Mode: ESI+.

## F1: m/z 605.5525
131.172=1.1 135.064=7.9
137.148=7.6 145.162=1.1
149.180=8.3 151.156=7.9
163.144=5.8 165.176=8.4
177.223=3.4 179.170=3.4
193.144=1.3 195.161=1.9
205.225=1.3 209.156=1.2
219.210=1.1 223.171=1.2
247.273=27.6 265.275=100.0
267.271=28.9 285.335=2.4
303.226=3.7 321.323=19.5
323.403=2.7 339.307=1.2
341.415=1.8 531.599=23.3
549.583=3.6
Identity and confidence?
Tentative composition C39H73O4+. A better scan would help confirm this. Some main peaks are unassigned, so the spectrum may be mixed. Retention 18.8 min.

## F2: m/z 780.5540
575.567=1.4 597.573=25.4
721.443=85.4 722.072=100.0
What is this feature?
Ion formula C42H80NNaO8P+; adduct and structure open. A better scan would help confirm this. Some main peaks are unassigned, so the spectrum may be mixed. Retention 19.0 min.

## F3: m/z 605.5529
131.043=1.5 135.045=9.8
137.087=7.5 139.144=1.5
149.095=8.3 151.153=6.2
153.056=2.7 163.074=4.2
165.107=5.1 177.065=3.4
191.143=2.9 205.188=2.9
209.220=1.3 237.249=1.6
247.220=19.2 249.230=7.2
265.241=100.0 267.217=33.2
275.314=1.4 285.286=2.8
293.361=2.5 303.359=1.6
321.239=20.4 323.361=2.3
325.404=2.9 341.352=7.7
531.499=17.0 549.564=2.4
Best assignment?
Tentative composition C39H73O4+. A better scan would help confirm this. Some main peaks are unassigned, so the spectrum may be mixed. Retention 19.2 min.

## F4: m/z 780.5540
146.982=80.4(C2H5NaO4P+) 184.074=4.6
237.222=1.1 439.224=2.6
467.256=2.3 498.298=1.2
526.330=1.1 575.506=38.3(C37H67O4+)
597.488=100.0 721.481=67.9(C39H71NaO8P+ (loss of C3H9N))
780.555=45.3(C42H80NNaO8P+ (precursor))
Identity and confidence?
C42H80NNaO8P+; most likely C42H80NO8P as [M+Na]+. No structure assigned. Likely class: Glycerophospholipids. Confidence 0.83. Retention 19.0 min.

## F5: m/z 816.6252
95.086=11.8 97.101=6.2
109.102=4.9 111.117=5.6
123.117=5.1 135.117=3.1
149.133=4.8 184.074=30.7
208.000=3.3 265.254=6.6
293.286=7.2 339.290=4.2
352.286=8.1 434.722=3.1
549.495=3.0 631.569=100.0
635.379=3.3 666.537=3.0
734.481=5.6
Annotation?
By mass alone: 123.117 C9H15+, 111.117 C8H15+, 97.101 C7H13+, 95.086 C7H11+. Formula: undetermined. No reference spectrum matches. Retention 19.1 min.

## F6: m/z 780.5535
95.086=1.8 97.102=1.1
109.102=1.1 121.102=1.3
135.117=1.3 146.982=100.0(C2H5NaO4P+)
184.074=2.0 237.222=2.6
265.254=2.4 439.224=3.6
467.256=2.4 476.317=1.1
504.347=1.1 575.506=42.8(C37H67O4+)
597.488=62.8 721.481=16.4(C39H71NaO8P+ (loss of C3H9N))
780.554=6.9(C42H80NNaO8P+ (precursor))
Which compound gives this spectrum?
C42H80NNaO8P+; most likely C42H80NO8P as [M+Na]+. No structure assigned. Likely class: Glycerophospholipids. Confidence 0.83. Retention 18.8 min.

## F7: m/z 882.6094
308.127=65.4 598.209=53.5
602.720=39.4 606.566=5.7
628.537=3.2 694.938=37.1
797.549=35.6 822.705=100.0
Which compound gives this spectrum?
Tentative composition C45H89NO13P+. This ion alone may not settle the call. Some main peaks are unassigned, so the spectrum may be mixed. Retention 18.9 min.

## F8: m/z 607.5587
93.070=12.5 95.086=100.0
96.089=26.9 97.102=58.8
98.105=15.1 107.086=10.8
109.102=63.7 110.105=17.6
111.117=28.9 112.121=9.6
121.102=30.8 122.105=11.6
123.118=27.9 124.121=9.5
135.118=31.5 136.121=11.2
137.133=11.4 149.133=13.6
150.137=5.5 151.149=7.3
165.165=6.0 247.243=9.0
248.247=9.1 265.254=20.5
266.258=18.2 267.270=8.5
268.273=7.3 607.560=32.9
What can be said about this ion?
Tentative composition C39H73O4+. Retention 18.9 min.

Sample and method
Organism or sample type: Homo sapiens
MS platform: LTQ Orbitrap Velos
Sample: time: 48 h; strain: HEK293T; treatment: viral protein orf9b plasmid; material: cells
Dataset: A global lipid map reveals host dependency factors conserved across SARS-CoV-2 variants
